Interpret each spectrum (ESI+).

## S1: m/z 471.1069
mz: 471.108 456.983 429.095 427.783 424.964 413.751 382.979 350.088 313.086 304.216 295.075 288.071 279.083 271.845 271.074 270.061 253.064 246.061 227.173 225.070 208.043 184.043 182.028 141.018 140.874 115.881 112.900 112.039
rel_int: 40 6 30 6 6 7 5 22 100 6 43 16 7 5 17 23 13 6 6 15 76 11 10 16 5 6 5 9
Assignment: Losses from the precursor: C2H2O to 429.095, C6H8O6 to 295.075. Candidate ion formulas, none certain: C19H23N2O10S+ (82% of fragment height). The first would be C19H22N2O10S as [M+H]+. If C19H23N2O10S+: fragment formulas: 350.088 C16H16NO8+, 313.086 C13H17N2O5S+, 295.075 C13H15N2O4S+, 288.071 C11H14NO8+, 279.083 C9H15N2O8+, 271.074 C11H15N2O4S+, 270.061 C11H12NO7+, 246.061 C9H12NO7+, 208.043 C10H10NO2S+, 184.043 C8H10NO2S+, 182.028 C8H8NO2S+, 141.018 C6H5O4+, 112.039 C5H6NO2+. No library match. Collision energy 20.

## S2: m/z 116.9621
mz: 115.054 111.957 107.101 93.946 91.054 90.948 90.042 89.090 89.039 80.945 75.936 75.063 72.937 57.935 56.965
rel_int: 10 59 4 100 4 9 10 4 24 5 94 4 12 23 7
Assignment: Likely inorganic or metal-containing ion. Collision energy 25.

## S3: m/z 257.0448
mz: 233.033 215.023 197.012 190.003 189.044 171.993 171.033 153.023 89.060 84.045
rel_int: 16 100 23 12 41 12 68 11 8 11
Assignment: By mass alone: 89.060 C4H9O2+, 84.045 C4H6NO+. No formula scored well. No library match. Collision energy 25.

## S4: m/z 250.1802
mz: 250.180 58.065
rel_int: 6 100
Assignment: Composition C15H24NO2+; not identified further. This scan alone may not settle the call. Collision energy 25.
Structure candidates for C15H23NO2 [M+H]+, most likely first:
0.38 N,O-Desmethyltramadol, CN(C)CC1CCCCC1(O)c1cccc(O)c1
0.03 COc1cccc(C2(O)CCCC2CN(C)C)c1
0.59 not listed
Assigned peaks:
250.180 C15H24NO2+ precursor
58.065 C3H8N+

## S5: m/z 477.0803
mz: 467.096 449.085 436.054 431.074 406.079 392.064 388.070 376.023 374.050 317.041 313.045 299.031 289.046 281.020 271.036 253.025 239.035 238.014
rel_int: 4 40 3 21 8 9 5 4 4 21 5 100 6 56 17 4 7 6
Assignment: Losses from the precursor: CO to 449.085, CH2O2 to 431.074. No formula scored well. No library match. Collision energy 25.

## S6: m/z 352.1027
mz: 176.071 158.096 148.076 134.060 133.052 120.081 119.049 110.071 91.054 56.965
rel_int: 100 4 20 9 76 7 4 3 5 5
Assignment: C16H18NO8+; most likely C16H17NO8 as [M+H]+. No structure assigned. Collision energy 60.
Assigned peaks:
176.071 C10H10NO2+
158.096 C11H12N+
148.076 C9H10NO+
134.060 C8H8NO+
133.052 C8H7NO+•
120.081 C8H10N+
91.054 C7H7+

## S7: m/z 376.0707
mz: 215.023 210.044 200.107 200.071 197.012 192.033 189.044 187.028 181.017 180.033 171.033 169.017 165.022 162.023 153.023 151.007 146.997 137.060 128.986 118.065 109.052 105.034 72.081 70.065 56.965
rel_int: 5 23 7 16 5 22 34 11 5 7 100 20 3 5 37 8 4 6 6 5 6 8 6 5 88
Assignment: By mass alone: 137.060 C8H9O2+, 118.065 C8H8N+, 72.081 C4H10N+, 70.065 C4H8N+. No formula scored well. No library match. Collision energy 60.

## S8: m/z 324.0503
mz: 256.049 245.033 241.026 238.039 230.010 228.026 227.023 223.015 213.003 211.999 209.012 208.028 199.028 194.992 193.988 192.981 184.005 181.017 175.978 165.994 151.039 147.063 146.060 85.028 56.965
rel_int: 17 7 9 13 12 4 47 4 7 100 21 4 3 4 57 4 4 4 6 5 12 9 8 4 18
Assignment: Candidate ion formulas, none certain: C9H14N3O8S+ (88% of fragment height). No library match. Collision energy 50.

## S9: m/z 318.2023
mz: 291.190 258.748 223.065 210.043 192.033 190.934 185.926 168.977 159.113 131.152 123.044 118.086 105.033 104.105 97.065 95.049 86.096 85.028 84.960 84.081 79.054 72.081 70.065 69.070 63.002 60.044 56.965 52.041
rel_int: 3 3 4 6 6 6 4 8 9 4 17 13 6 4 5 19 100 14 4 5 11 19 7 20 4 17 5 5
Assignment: C14H28N3O5+; most likely C14H27N3O5 as [M+H]+. No structure assigned. Collision energy 50.
Structure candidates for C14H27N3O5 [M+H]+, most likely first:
0.15 Leu-Ser-Val, CC(C)CC(N)C(=O)NC(CO)C(=O)NC(C(=O)O)C(C)C
0.09 Ser-Leu-Val, CC(C)CC(NC(=O)C(N)CO)C(=O)NC(C(=O)O)C(C)C
0.09 Leu-Val-Ser, CC(C)CC(N)C(=O)NC(C(=O)NC(CO)C(=O)O)C(C)C
0.07 Ile-Ser-Val, CCC(C)C(N)C(=O)NC(CO)C(=O)NC(C(=O)O)C(C)C
0.07 Ser-Ile-Val, CCC(C)C(NC(=O)C(N)CO)C(=O)NC(C(=O)O)C(C)C
0.53 not listed
Assigned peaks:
159.113 C7H15N2O2+
123.044 C7H7O2+
118.086 C5H12NO2+
105.033 C7H5O+
97.065 C6H9O+
95.049 C6H7O+
86.096 C5H12N+
85.028 C4H5O2+
84.081 C5H10N+
79.054 C6H7+
72.081 C4H10N+
70.065 C4H8N+
69.070 C5H9+
60.044 C2H6NO+

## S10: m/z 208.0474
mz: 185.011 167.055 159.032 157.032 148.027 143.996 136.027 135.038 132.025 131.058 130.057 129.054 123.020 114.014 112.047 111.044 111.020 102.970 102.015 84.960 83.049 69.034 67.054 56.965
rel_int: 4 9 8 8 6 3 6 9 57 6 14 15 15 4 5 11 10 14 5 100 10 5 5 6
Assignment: By mass alone: 123.020 C5H3N2O2+. No formula scored well. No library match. Collision energy 40.

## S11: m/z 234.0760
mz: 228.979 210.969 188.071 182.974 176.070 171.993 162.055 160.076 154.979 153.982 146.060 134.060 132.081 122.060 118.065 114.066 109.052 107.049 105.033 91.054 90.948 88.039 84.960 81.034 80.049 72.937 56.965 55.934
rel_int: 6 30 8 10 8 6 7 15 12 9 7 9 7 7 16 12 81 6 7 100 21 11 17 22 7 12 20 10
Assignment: Tentative composition C12H12NO4+. Collision energy 50.
Assigned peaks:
188.071 C11H10NO2+
176.070 C10H10NO2+
162.055 C9H8NO2+
160.076 C10H10NO+
146.060 C9H8NO+
134.060 C8H8NO+
132.081 C9H10N+
122.060 C7H8NO+
118.065 C8H8N+
109.052 C6H7NO+•
107.049 C7H7O+
105.033 C7H5O+
91.054 C7H7+
88.039 C3H6NO2+
81.034 C5H5O+
80.049 C5H6N+

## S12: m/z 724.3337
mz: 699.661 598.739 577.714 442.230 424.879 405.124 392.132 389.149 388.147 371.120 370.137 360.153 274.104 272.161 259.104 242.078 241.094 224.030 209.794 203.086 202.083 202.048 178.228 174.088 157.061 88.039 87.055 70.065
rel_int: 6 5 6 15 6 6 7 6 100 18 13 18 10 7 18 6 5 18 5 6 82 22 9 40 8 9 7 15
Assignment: By mass alone: 174.088 C6H12N3O3+, 157.061 C6H9N2O3+, 88.039 C3H6NO2+, 87.055 C3H7N2O+, 70.065 C4H8N+. No formula scored well. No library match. Collision energy 20.

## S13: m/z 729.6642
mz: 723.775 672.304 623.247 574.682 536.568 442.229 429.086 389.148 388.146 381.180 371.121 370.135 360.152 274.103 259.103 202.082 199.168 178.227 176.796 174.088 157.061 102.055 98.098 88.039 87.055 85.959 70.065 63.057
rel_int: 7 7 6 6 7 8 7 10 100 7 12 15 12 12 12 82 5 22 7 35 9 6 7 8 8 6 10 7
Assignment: By mass alone: 174.088 C6H12N3O3+, 157.061 C6H9N2O3+, 102.055 C4H8NO2+, 88.039 C3H6NO2+, 87.055 C3H7N2O+, 70.065 C4H8N+. No formula scored well. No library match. Collision energy 20.

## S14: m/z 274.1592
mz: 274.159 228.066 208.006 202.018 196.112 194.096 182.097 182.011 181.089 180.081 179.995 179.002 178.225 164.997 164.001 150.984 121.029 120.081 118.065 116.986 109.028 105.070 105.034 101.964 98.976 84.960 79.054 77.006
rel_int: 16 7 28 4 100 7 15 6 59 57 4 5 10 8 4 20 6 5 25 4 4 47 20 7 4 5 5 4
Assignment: C20H20N+; most likely C20H19N as [M+H]+. No structure assigned. Collision energy 40.
Structure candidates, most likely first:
0.13 4-methyl-N-(4-methylphenyl)-N-phenylaniline, Cc1ccc(N(c2ccccc2)c2ccc(C)cc2)cc1 as [M+H]+
0.04 4-benzyl-1-[(3-methylphenyl)methyl]pyridin-1-ium, Cc1cccc(C[n+]2ccc(Cc3ccccc3)cc2)c1 as [M]+
0.83 not listed
Assigned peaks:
274.159 C20H20N+ precursor
196.112 C14H14N+
194.096 C14H12N+
182.097 C13H12N+
181.089 C13H11N+•
180.081 C13H10N+
120.081 C8H10N+
118.065 C8H8N+
105.070 C8H9+
79.054 C6H7+

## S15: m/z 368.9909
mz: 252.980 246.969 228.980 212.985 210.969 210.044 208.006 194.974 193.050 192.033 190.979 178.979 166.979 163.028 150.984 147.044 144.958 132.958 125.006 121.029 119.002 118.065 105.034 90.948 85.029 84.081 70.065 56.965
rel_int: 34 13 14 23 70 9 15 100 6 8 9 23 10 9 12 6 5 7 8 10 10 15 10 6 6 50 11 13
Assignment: Likely inorganic or metal-containing ion. Collision energy 50.

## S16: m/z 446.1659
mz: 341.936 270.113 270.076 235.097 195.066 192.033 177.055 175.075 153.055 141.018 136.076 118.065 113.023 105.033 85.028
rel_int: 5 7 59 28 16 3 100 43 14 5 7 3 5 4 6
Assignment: C19H28NO11+; most likely C19H24O11 as [M+NH4]+. No structure assigned. Another ion of the same compound would help confirm this. Collision energy 40.
Assigned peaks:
270.113 C16H16NO3+
235.097 C13H15O4+
195.066 C10H11O4+
177.055 C10H9O3+
175.075 C11H11O2+
153.055 C8H9O3+
141.018 C6H5O4+
113.023 C5H5O3+
105.033 C7H5O+
85.028 C4H5O2+

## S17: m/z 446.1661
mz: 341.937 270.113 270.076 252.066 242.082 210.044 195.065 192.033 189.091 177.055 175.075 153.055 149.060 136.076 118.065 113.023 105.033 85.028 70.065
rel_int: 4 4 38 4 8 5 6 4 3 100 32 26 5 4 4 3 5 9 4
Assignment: C19H28NO11+; most likely C19H24O11 as [M+NH4]+. No structure assigned. Another ion of the same compound would help confirm this. Collision energy 50.
Assigned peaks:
270.113 C16H16NO3+
242.082 C14H12NO3+
195.065 C10H11O4+
177.055 C10H9O3+
175.075 C11H11O2+
153.055 C8H9O3+
149.060 C9H9O2+
105.033 C7H5O+
85.028 C4H5O2+

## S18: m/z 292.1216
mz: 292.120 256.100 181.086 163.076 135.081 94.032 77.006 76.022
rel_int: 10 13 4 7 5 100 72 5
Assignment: Losses from the precursor: 2 H2O to 256.100. Candidate ion formulas, none certain: C12H22NO5S+ (87% of fragment height). The first would be C12H21NO5S as [M+H]+. If C12H22NO5S+: fragment formulas: 256.100 C12H18NO3S+, 163.076 C10H11O2+, 135.081 C9H11O+, 94.032 C2H8NOS+, 77.006 C2H5OS+, 76.022 C2H6NS+. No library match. Collision energy 20.

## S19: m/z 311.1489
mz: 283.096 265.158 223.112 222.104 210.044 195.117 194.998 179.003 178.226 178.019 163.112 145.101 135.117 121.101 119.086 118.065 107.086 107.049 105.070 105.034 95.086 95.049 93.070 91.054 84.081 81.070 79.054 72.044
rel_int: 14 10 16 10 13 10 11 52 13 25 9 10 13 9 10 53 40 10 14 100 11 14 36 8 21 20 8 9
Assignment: Losses from the precursor: C6H8O6 to 135.117. By mass alone: 163.112 C11H15O+, 135.117 C10H15+, 121.101 C9H13+, 119.086 C9H11+, 118.065 C8H8N+, 107.086 C8H11+, 107.049 C7H7O+, 105.070 C8H9+, 95.086 C7H11+, 95.049 C6H7O+, 93.070 C7H9+, 91.054 C7H7+, 84.081 C5H10N+, 81.070 C6H9+, 79.054 C6H7+, 72.044 C3H6NO+. Commonly read as 84.081 (lysine or pipecolate immonium), though other structures fit. No formula scored well. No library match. Collision energy 40.

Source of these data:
Species named by the depositors: Homo sapiens
Data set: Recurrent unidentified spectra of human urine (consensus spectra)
